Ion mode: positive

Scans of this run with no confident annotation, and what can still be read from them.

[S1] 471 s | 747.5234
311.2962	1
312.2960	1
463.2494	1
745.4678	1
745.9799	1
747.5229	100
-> C38H76NaO12+; most likely C38H76O12 as [M+Na]+. No structure assigned.

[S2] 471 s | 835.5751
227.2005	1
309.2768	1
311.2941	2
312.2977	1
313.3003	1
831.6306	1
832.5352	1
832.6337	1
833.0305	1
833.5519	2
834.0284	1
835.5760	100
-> Ion formula C42H84NaO14+; adduct and structure open. This ion alone may not settle the call.

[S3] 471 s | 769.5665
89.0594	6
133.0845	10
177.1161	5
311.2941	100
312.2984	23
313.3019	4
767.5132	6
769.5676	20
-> C40H81O13+; most likely C40H80O13 as [M+H]+. No structure assigned. A better scan would help confirm this. Confidence 0.73.
Ranked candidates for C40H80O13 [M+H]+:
CCCCCCCCCCCCCCCCCC(=O)OCCOCCOCCOCCOCCOCCOCCOCCOCCOCCOCCO: 35%
not listed: 65%
Peak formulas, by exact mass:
769.5676 C40H81O13+ precursor
311.2941 C20H39O2+
89.0594 C4H9O2+

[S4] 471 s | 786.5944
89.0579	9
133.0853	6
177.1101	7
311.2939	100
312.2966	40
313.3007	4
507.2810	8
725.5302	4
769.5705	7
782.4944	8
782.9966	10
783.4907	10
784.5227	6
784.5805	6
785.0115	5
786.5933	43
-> Ion formula probably C40H84NO13+. This ion alone may not settle the call. Confidence 0.81.
Peak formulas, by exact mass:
786.5933 C40H84NO13+ precursor
311.2939 C20H39O2+
133.0853 C6H13O3+

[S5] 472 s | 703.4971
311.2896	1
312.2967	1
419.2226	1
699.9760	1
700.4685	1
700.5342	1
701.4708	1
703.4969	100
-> Ion formula probably C36H72NaO11+. A better scan would help confirm this.

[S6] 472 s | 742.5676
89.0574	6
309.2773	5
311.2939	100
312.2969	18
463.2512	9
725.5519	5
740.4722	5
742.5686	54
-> Tentatively CCCCCCCCCCCCCCCCCC(=O)OCCOCCOCCOCCOCCOCCOCCOCCOCCOCCO or a related isomer (C38H76O12, [M+NH4]+). Confidence 0.67.
Ranked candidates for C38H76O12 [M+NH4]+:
CCCCCCCCCCCCCCCCCC(=O)OCCOCCOCCOCCOCCOCCOCCOCCOCCOCCO: 67%
not listed: 33%
Peak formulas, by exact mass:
742.5686 C38H80NO12+ precursor
311.2939 C20H39O2+
309.2773 C20H37O2+

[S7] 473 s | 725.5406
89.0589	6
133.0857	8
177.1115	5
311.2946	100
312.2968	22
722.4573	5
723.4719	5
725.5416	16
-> Ion formula probably C38H77O12+. This ion alone may not settle the call. Confidence 0.77.
Peak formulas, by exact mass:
725.5416 C38H77O12+ precursor
311.2946 C20H39O2+
177.1115 C8H17O4+
133.0857 C6H13O3+
89.0589 C4H9O2+

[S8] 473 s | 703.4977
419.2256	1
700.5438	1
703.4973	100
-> C36H72NaO11+; most likely C36H72O11 as [M+Na]+. No structure assigned. A better scan would help confirm this. Confidence 0.91.
Ranked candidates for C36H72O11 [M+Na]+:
CCCCCCCCCCCCCCCCCC(=O)OCCOCCOCCOCCOCCOCCOCCOCCOCCO: 43%
not listed: 57%
Peak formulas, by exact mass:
703.4973 C36H72NaO11+ precursor
419.2256 C18H36NaO9+
